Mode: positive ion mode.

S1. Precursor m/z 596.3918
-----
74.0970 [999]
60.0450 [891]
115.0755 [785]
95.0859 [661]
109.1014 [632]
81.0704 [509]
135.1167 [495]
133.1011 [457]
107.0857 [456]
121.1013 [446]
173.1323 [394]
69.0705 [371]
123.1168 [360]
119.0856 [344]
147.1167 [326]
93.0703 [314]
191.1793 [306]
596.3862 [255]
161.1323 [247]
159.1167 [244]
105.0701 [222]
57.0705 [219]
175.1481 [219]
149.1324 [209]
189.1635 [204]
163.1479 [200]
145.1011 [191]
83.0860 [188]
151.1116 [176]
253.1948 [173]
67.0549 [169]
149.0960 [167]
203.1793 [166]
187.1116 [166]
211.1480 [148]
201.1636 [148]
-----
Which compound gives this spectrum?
Fragments with one fitting formula: 163.1479 C12H19+, 151.1116 C10H15O+, 149.0960 C10H13O+, 119.0856 C9H11+, 115.0755 C6H11O2+, 109.1014 C8H13+, 107.0857 C8H11+, 105.0701 C8H9+, 95.0859 C7H11+, 93.0703 C7H9+, 83.0860 C6H11+, 81.0704 C6H9+, 74.0970 C4H12N+. RT = 623 s

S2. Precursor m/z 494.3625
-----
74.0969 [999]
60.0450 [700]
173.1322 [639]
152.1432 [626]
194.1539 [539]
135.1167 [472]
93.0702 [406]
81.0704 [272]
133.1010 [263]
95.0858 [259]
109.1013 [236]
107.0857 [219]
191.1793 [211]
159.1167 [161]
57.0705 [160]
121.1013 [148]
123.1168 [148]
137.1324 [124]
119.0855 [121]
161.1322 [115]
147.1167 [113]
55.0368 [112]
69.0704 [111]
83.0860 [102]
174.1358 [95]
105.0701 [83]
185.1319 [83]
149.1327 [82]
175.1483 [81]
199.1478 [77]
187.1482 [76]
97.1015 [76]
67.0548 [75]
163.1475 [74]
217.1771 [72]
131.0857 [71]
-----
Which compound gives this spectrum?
Fragments with one fitting formula: 152.1432 C10H18N+, 137.1324 C10H17+, 119.0855 C9H11+, 109.1013 C8H13+, 107.0857 C8H11+, 105.0701 C8H9+, 97.1015 C7H13+, 95.0858 C7H11+, 93.0702 C7H9+, 83.0860 C6H11+, 81.0704 C6H9+, 74.0969 C4H12N+, 69.0704 C5H9+. RT = 623 s

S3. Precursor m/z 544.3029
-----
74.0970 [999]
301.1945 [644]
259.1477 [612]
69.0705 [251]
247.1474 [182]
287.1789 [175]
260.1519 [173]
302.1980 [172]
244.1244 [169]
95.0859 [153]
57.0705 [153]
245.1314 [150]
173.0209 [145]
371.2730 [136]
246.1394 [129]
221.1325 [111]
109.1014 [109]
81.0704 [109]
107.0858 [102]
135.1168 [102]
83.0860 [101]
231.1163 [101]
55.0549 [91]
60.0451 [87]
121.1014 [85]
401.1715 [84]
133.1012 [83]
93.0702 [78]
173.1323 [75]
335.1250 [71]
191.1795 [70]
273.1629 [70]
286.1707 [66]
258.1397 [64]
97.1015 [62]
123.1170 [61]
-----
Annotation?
Fragments with one fitting formula: 109.1014 C8H13+, 107.0858 C8H11+, 97.1015 C7H13+, 95.0859 C7H11+, 93.0702 C7H9+, 83.0860 C6H11+, 81.0704 C6H9+. RT = 623 s

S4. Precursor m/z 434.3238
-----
434.3236 [999] "C24H45NNaO4+ (precursor)"
95.0859 [349] "C7H11+"
133.1012 [345]
109.1013 [341] "C8H13+"
81.0704 [309] "C6H9+"
107.0857 [261] "C8H11+"
173.1322 [254]
135.1168 [249]
93.0703 [229] "C7H9+"
69.0704 [228] "C5H9+"
121.1013 [218]
159.1168 [215]
123.1168 [213]
119.0856 [180] "C9H11+"
147.1168 [170]
83.0860 [161] "C6H11+"
74.0970 [140] "C4H12N+"
145.1009 [124]
187.1116 [124] "C13H15O+"
131.0858 [123]
161.1327 [123]
105.0700 [123] "C8H9+"
60.0450 [117] "C2H6NO+"
67.0548 [109] "C5H7+"
149.1324 [107]
171.1169 [106]
126.0526 [105] "C4H9NNaO2+"
185.1326 [102]
197.1325 [98] "C15H17+"
55.0549 [95] "C4H7+"
155.0854 [95] "C12H11+"
199.1478 [93] "C15H19+"
57.0705 [93] "C4H9+"
137.1325 [92] "C10H17+"
187.1480 [92] "C14H19+"
175.1486 [90] "C13H19+"
-----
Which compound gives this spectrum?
C24H45NNaO4+; most likely C24H45NO4 as [M+Na]+. No structure assigned. Another ion of the same compound would help confirm this. (p = 0.86). RT = 624 s

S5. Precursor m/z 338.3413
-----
60.0450 [999] "C2H6NO+"
338.3411 [418] "C22H44NO+ (precursor)"
69.0705 [329] "C5H9+"
57.0705 [285] "C4H9+"
83.0860 [274] "C6H11+"
72.0449 [254] "C3H6NO+"
97.1015 [224] "C7H13+"
71.0861 [202] "C5H11+"
111.1170 [156] "C8H15+"
296.3308 [119] "C20H42N+ loss of C2H2O"
85.1016 [118] "C6H13+"
55.0549 [103] "C4H7+"
125.1325 [45] "C9H17+"
81.0704 [37]
95.0859 [31]
297.3342 [27]
61.0484 [26]
109.1014 [25]
84.0892 [24]
-----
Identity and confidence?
C22H44NO+; most likely C22H43NO as [M+H]+. No structure assigned. (p = 0.90). RT = 624 s.
Structure candidates for C22H43NO [M+H]+, most likely first: N-[(E,7R,11R)-3,7,11,15-tetramethylhexadec-2-enyl]acetamide, CC(=O)NCC=C(C)CCCC(C)CCCC(C)CCCC(C)C 0.28; CCCCCCCCC=CCCCCCCCCCCNC(C)=O (in silico) 0.08; none of these 0.64

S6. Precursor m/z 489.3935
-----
74.0970 [999]
339.1926 [901]
95.0859 [767] "C7H11+"
135.1168 [697]
109.1015 [678] "C8H13+"
81.0704 [615] "C6H9+"
107.0858 [596] "C8H11+"
121.1013 [582]
133.1012 [419]
191.1793 [414] "C14H23+"
93.0703 [392] "C7H9+"
123.1168 [384]
149.1324 [344]
119.0858 [325] "C9H11+"
69.0705 [321] "C5H9+"
173.1325 [313]
161.1325 [304]
57.0706 [280] "C4H9+"
163.1480 [278] "C12H19+"
159.1168 [255]
147.1169 [242]
137.1321 [231] "C10H17+"
60.0450 [229]
105.0701 [223] "C8H9+"
229.1948 [217] "C17H25+"
439.3567 [206] "C30H47O2+ loss of CH6O2"
355.1880 [202]
357.2038 [200]
67.0548 [197] "C5H7+"
83.0861 [189] "C6H11+"
145.1012 [180]
175.1486 [177] "C13H19+"
131.0856 [171]
191.1044 [157]
340.1966 [156]
79.0548 [149] "C6H7+"
-----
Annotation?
Ion formula C31H53O4+; adduct and structure open. Class: Prenol lipids. (p = 0.97). RT = 624 s

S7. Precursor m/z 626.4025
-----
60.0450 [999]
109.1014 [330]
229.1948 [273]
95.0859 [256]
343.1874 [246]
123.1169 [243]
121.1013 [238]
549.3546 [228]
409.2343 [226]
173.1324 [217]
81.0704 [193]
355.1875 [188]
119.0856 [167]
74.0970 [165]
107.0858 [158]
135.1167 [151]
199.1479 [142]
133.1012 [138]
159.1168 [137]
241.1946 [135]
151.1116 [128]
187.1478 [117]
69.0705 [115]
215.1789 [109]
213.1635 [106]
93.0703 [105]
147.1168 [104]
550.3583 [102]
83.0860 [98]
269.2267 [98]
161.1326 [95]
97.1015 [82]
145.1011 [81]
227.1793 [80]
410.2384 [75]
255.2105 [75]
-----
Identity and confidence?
Fragments with one fitting formula: 151.1116 C10H15O+, 119.0856 C9H11+, 109.1014 C8H13+, 107.0858 C8H11+, 97.1015 C7H13+, 95.0859 C7H11+, 93.0703 C7H9+, 83.0860 C6H11+, 81.0704 C6H9+. RT = 624 s

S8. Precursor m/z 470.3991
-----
60.0450 [999] "C2H6NO+"
97.0651 [160] "C6H9O+"
411.3619 [139] "C29H47O+ loss of C2H5NO"
109.0651 [131] "C7H9O+"
95.0859 [113] "C7H11+"
109.1014 [105] "C8H13+"
81.0704 [91] "C6H9+"
57.0705 [86] "C4H9+"
69.0705 [82] "C5H9+"
135.1168 [76]
74.0970 [73] "C4H12N+"
121.1012 [70]
83.0861 [70] "C6H11+"
107.0858 [64] "C8H11+"
133.1012 [62]
71.0861 [60] "C5H11+"
123.1170 [57]
191.1792 [55] "C14H23+"
470.4007 [51] "C31H52NO2+ (precursor)"
159.1167 [50]
97.1015 [48] "C7H13+"
85.1017 [47] "C6H13+"
173.1324 [46]
412.3647 [46]
147.1167 [45]
149.1325 [45]
119.0857 [44] "C9H11+"
93.0704 [42] "C7H9+"
161.1326 [41]
145.1011 [39]
163.1479 [36]
137.1326 [33]
187.1483 [32]
386.2835 [32]
257.1904 [32]
105.0700 [31]
-----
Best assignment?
Tentative composition C31H52NO2+. Another ion of the same compound would help confirm this. (p = 0.83). RT = 624 s

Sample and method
Source given for the study: environmental samples
Mass spectrometer: Q Exactive HF
Preparation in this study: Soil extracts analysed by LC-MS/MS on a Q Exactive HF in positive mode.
Material: forest soil
Method: positive mode LC-MS/MS, Q Exactive HF
Setting: forest
Title: Tuebingen Forest Soil Meta-Metabolome
Keywords: Soil, Meta-Metabolome
Accession: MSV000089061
